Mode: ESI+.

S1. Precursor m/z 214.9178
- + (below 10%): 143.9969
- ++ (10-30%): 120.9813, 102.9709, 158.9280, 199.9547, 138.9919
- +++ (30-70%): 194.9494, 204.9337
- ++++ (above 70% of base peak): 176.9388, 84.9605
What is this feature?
Likely inorganic or metal-containing ion. A better scan would help confirm this. It comes off at 0.2 min.

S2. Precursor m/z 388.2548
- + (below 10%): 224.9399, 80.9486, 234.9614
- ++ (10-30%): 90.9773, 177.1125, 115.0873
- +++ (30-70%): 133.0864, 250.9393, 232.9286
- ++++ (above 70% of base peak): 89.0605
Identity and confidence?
Likely Octaethylene glycol, OCCOCCOCCOCCOCCOCCOCCOCCO (C16H34O9, [M+NH4]+). Likely class: Organooxygen compounds. It comes off at 0.2 min.
Structure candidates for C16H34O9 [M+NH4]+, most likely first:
Octaethylene glycol, OCCOCCOCCOCCOCCOCCOCCOCCO, p=0.87
other, p=0.13

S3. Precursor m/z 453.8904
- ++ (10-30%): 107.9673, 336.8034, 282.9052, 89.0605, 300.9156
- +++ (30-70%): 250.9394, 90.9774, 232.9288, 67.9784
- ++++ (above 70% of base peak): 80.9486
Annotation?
Likely inorganic or metal-containing ion. It comes off at 0.2 min.

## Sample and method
Sample origin: Mus musculus
MS platform: Q Exactive Plus
Material: cells
Strain: Neuro-2a
Treatment: imidacloprid
Project: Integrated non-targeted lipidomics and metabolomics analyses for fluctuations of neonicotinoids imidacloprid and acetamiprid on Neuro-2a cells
